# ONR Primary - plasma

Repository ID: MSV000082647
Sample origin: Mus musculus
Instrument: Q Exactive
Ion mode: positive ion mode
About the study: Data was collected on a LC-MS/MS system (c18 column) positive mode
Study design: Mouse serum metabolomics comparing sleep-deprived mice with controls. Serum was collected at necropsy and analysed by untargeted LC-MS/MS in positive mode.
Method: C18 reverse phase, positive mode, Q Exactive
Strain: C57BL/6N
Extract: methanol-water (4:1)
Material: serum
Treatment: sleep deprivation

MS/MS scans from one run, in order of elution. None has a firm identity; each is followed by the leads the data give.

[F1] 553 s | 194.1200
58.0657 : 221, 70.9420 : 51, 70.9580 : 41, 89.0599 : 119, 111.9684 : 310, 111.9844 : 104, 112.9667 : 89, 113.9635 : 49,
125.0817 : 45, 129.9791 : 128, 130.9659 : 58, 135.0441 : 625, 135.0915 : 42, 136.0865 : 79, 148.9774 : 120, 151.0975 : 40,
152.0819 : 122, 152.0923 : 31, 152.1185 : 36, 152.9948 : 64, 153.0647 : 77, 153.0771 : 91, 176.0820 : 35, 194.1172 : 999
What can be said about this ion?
Low-mass fragments fit 89.0599 C4H9O2+, 58.0657 C3H8N+. Possible markers: 89.0599 (polyethylene glycol unit). No confident formula. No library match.

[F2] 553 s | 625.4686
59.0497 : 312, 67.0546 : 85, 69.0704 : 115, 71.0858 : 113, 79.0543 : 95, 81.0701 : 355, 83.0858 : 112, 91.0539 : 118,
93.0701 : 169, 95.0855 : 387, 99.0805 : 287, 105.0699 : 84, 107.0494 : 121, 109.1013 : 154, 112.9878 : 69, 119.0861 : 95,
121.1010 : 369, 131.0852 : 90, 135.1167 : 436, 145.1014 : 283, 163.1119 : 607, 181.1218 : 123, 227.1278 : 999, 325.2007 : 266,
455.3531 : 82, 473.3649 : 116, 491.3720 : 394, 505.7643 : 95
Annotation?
Likely formula C36H64O8 ([M+H]+, ion C36H65O8+). This ion alone may not settle the call. Confidence 0.85.
Fragment ions: 59.0497 = C3H7O+; 67.0546 = C5H7+; 69.0704 = C5H9+; 71.0858 = C5H11+; 79.0543 = C6H7+; 81.0701 = C6H9+; 83.0858 = C6H11+; 91.0539 = C7H7+; 93.0701 = C7H9+; 95.0855 = C7H11+; 99.0805 = C6H11O+; 105.0699 = C8H9+; 107.0494 = C7H7O+; 109.1013 = C8H13+; 112.9878 = C4HO4+; 119.0861 = C9H11+; 121.1010 = C9H13+; 131.0852 = C10H11+; 135.1167 = C10H15+; 145.1014 = C11H13+; 163.1119 = C11H15O+; 181.1218 = C11H17O2+; 227.1278 = C12H19O4+; 325.2007 = C18H29O5+; 491.3720 = C30H51O5+

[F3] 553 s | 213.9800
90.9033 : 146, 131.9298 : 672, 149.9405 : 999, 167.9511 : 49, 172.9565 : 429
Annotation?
Likely inorganic or metal-containing ion. Confidence 0.80.

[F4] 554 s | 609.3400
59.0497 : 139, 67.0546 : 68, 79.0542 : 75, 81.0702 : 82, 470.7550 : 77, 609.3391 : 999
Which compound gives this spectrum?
Best ion formula, uncertain: C36H49O8+. A better scan would help confirm this. Confidence 0.56.
Fragment ions: 59.0497 = C3H7O+; 67.0546 = C5H7+; 79.0542 = C6H7+; 81.0702 = C6H9+; 609.3391 = precursor
Candidates for C36H48O8 [M+H]+, with the chance of each: COCCOCCOCCOc1ccc(C2(COCCOCCOCCO)c3cc(C)ccc3-c3ccc(C)cc32)cc1C 0.08; COCCOCCOCCOc1ccc(C2c3cc(C)ccc3-c3c(OCCOCCOCCOC)cc(C)cc32)cc1C 0.03; something else 0.89

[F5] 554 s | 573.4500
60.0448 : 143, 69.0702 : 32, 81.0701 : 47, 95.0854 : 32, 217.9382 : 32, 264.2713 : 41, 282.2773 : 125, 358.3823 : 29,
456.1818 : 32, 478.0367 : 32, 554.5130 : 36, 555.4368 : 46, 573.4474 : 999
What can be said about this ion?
Best ion formula, uncertain: C34H62NaO5+. A better scan would help confirm this.

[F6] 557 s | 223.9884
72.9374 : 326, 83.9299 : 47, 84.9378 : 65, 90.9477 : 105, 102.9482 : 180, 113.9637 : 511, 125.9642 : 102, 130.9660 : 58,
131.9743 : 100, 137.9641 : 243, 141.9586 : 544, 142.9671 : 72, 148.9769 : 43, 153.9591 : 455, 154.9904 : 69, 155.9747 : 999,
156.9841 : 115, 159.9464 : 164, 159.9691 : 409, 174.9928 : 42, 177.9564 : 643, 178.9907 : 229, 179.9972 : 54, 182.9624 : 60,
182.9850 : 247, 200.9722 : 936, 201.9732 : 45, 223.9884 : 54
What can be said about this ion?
Likely inorganic or metal-containing ion. Confidence 0.80.

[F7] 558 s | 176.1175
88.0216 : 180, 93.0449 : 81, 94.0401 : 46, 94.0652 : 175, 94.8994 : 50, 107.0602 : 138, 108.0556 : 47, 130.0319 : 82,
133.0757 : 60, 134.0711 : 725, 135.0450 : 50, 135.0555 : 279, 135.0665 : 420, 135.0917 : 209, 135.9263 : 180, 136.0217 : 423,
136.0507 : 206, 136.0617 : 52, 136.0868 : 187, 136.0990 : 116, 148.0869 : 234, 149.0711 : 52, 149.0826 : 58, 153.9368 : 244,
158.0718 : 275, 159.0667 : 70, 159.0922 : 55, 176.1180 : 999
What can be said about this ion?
Best ion formula, uncertain: C10H14N3+.

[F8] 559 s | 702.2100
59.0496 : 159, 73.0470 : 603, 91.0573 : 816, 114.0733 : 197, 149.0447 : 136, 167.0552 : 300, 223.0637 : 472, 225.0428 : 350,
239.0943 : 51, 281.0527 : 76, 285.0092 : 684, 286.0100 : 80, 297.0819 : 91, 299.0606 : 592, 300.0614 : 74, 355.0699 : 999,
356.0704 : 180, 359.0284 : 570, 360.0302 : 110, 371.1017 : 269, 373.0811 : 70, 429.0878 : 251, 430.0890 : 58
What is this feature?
Likely siloxane background ion. Confidence 0.95.

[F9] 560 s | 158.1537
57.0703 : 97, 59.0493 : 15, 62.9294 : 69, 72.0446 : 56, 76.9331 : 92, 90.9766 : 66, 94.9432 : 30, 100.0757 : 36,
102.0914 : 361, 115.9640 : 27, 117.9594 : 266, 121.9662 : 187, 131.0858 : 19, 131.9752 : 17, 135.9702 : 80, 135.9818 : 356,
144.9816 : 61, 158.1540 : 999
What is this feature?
Likely formula C9H19NO ([M+H]+, ion C9H20NO+).

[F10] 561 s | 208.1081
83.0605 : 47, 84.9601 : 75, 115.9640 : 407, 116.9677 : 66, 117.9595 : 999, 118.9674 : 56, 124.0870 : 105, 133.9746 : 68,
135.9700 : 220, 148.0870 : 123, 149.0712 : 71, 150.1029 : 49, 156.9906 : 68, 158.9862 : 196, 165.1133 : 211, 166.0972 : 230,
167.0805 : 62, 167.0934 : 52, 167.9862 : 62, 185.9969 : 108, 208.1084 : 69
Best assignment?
Ion formula C10H14N3O2+; adduct and structure open. This ion alone may not settle the call. Much of the strong signal is not assigned to this ion.

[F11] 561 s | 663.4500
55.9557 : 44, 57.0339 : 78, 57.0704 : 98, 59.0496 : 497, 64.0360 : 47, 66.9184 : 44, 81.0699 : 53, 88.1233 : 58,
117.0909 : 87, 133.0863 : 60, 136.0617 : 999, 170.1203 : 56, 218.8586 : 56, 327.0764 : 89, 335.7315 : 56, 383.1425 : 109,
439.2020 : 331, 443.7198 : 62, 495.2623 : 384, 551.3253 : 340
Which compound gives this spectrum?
Low-mass fragments fit 136.0617 C5H6N5+, 133.0863 C6H13O3+, 117.0909 C6H13O2+, 81.0699 C6H9+, 59.0496 C3H7O+, 57.0704 C4H9+, 57.0339 C3H5O+. Possible markers: 136.0617 (protonated adenine). No confident formula. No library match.

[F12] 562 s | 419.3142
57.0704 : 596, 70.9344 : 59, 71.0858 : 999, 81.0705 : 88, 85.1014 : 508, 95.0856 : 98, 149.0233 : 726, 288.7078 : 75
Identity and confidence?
Ranked ion formulas (unconfirmed): C26H43O4+ (88% of fragment height). If C26H43O4+: peaks explained: 149.0233 C8H5O3+, 95.0856 C7H11+, 85.1014 C6H13+, 81.0705 C6H9+, 71.0858 C5H11+, 57.0704 C4H9+. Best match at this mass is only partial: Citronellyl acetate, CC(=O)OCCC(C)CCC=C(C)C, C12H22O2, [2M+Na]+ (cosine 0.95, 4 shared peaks).

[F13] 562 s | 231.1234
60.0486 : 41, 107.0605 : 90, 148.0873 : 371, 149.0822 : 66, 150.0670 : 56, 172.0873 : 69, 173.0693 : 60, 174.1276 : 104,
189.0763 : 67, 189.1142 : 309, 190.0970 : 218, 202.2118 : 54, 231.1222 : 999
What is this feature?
Neutral losses: C2H2O to 189.1142, C3H6 to 189.0763. Ranked ion formulas (unconfirmed): C12H15N4O+ (69% of fragment height). Top candidate: [M+H]+ of C12H14N4O. If C12H15N4O+: assigned ions: 190.0970 C10H12N3O+, 189.1142 C10H13N4+, 189.0763 C9H9N4O+, 172.0873 C10H10N3+, 150.0670 C7H8N3O+, 149.0822 C7H9N4+, 148.0873 C8H10N3+, 107.0605 C6H7N2+. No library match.

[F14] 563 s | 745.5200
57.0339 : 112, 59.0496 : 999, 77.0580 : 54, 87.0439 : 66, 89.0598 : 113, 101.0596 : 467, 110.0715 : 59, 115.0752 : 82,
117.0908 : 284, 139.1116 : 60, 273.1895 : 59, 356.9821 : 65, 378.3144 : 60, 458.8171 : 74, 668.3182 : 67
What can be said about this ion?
Low-mass fragments fit 139.1116 C9H15O+, 117.0908 C6H13O2+, 115.0752 C6H11O2+, 110.0715 C5H8N3+, 101.0596 C5H9O2+, 89.0598 C4H9O2+, 87.0439 C4H7O2+, 59.0496 C3H7O+, 57.0339 C3H5O+. No confident formula. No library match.

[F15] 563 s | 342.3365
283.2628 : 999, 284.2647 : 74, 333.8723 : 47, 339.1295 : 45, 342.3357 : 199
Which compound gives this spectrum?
Ion formula C21H44NO2+; adduct and structure open. A better scan would help confirm this. Confidence 0.96.
Fragment ions: 283.2628 = C18H35O2+; 342.3357 = precursor

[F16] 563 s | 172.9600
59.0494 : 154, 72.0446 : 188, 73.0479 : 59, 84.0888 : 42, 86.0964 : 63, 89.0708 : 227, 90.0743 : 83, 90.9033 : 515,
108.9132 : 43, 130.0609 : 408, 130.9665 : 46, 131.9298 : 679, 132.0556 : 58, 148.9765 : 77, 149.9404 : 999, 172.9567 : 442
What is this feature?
No confident formula. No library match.

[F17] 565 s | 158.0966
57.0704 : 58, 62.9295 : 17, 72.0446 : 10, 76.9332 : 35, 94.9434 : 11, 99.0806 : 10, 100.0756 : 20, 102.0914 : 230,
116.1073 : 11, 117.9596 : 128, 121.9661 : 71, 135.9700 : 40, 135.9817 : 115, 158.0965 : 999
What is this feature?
No confident formula. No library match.

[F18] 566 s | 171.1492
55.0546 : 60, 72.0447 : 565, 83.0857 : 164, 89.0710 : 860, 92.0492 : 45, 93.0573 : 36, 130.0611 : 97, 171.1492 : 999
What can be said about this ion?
Likely formula C9H18N2O ([M+H]+, ion C9H19N2O+). Confidence 0.89.
Fragment ions: 55.0546 = C4H7+; 72.0447 = C3H6NO+; 83.0857 = C6H11+; 89.0710 = C3H9N2O+; 92.0492 = C6H6N+; 171.1492 = precursor
Candidates for C9H18N2O [M+H]+, with the chance of each: 3-Cyclohexyl-1,1-dimethylurea, CN(C)C(=O)NC1CCCCC1 0.28; something else 0.72

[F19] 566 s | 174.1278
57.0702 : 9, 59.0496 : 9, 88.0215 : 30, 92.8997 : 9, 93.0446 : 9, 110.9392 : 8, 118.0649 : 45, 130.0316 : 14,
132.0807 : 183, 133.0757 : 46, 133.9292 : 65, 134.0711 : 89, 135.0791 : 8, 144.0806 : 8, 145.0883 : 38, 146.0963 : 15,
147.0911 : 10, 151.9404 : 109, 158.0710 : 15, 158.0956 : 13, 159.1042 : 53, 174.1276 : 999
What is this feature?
[M+H]+ of C12H15N; best candidate, uncertain: 2,2,4-Trimethyl-1,2-dihydroquinoline, CC1=CC(C)(C)Nc2ccccc21.
